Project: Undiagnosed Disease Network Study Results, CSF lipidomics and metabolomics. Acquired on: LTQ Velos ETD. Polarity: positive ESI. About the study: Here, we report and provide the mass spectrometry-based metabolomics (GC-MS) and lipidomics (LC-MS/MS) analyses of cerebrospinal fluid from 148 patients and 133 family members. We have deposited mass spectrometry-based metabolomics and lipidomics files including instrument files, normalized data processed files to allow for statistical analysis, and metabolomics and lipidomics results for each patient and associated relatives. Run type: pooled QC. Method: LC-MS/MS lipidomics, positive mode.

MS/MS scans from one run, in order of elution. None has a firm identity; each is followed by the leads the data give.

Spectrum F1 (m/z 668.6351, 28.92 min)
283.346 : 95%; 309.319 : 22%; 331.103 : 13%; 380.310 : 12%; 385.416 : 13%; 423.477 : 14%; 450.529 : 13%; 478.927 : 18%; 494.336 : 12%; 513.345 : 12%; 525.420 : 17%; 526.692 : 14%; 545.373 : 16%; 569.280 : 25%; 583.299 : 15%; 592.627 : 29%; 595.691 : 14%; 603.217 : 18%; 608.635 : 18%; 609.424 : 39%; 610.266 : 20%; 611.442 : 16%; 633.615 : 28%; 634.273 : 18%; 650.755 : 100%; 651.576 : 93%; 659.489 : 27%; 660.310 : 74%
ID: Best ion formula, uncertain: C45H82NO2+. A better scan would help confirm this.

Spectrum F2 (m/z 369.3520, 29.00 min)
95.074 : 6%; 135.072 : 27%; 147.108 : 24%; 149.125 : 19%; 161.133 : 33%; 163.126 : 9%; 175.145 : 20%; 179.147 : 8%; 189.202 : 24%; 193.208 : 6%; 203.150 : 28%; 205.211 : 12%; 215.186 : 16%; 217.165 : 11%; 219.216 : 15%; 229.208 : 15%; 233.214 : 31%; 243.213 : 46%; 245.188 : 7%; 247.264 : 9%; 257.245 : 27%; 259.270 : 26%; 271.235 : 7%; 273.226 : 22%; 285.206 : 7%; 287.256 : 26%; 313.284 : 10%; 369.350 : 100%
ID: Best ion formula, uncertain: C27H45+. Much of the strong signal is not assigned to this ion.

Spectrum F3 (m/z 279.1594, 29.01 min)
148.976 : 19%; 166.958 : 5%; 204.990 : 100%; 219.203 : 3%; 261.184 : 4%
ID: The ion is C16H23O4+. A better scan would help confirm this. Much of the strong signal is not assigned to this ion.

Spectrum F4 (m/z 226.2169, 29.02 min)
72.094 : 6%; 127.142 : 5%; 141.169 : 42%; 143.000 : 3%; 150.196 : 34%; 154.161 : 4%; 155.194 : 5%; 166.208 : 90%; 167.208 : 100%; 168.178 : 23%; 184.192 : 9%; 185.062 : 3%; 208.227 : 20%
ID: Best ion formula, uncertain: C14H28NO+. A better scan would help confirm this.

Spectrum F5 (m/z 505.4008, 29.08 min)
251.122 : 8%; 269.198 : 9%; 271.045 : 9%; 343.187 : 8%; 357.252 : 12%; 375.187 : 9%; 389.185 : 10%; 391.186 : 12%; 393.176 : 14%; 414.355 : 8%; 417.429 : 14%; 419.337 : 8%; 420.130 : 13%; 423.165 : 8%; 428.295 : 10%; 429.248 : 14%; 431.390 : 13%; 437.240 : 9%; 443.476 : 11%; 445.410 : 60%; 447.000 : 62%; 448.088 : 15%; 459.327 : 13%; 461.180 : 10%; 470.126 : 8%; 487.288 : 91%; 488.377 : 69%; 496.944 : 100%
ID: Best ion formula, uncertain: C30H53N2O4+.

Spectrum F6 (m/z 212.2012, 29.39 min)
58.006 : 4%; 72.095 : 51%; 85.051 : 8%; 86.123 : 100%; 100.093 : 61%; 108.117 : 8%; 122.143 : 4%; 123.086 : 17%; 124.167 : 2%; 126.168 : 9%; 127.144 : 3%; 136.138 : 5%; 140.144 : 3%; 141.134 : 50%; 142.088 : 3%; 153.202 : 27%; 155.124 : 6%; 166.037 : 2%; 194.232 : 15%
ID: Best ion formula, uncertain: C13H26NO+.

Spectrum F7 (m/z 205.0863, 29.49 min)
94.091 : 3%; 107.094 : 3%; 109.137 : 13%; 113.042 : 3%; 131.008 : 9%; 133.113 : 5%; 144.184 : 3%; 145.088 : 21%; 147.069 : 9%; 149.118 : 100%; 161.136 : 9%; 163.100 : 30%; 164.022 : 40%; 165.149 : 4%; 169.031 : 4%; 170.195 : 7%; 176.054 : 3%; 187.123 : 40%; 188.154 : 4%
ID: The ion is C12H13O3+. A better scan would help confirm this. Much of the strong signal is not assigned to this ion.

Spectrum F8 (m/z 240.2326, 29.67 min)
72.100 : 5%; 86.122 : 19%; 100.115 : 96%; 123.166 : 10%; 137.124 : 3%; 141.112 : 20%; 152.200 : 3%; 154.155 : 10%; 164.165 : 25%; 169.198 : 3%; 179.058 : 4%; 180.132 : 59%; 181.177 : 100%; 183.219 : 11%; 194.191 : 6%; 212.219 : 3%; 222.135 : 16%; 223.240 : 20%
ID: Best ion formula, uncertain: C15H30NO+. A better scan would help confirm this.

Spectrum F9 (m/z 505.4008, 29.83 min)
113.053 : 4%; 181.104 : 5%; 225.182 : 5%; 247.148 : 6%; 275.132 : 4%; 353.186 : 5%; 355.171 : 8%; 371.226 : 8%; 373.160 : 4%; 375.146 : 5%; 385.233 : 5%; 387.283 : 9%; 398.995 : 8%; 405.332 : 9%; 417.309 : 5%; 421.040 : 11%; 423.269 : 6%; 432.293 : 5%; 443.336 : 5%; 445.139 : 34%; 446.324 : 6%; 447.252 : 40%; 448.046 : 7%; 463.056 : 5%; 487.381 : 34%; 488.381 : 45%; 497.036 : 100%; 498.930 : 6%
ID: Best ion formula, uncertain: C30H53N2O4+. A better scan would help confirm this.

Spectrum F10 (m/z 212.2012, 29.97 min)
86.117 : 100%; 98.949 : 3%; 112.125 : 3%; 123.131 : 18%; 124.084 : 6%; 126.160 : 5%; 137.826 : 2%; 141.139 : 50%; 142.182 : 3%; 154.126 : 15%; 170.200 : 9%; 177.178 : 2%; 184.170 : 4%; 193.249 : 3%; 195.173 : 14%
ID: Best ion formula, uncertain: C13H26NO+. A better scan would help confirm this.

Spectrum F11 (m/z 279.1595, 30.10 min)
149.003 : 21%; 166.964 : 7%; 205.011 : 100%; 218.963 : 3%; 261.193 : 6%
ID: The ion is C16H23O4+. A better scan would help confirm this. Much of the strong signal is not assigned to this ion.

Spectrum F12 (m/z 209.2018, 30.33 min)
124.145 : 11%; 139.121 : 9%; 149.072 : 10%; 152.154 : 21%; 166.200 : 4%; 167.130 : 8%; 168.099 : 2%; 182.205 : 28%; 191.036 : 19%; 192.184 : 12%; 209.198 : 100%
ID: Reads as siloxane background ion. A better scan would help confirm this.

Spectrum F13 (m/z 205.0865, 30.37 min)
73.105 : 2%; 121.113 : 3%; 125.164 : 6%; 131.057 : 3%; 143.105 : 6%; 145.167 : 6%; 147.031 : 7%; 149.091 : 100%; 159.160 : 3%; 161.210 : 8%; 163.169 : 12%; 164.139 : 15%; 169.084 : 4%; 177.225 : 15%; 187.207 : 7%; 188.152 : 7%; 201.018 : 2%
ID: Best ion formula, uncertain: C12H13O3+. A better scan would help confirm this.

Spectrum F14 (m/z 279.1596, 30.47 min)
149.039 : 20%; 167.061 : 5%; 205.086 : 100% "C12H13O3+ (C4H10O lost)"; 261.195 : 6%
ID: Likely formula C16H22O4 ([M+H]+, ion C16H23O4+).

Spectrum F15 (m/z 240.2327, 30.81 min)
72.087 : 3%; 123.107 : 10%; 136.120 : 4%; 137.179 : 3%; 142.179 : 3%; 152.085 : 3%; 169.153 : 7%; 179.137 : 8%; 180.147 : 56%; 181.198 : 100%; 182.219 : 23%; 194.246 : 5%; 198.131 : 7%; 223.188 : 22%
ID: Best ion formula, uncertain: C15H30NO+. A better scan would help confirm this.
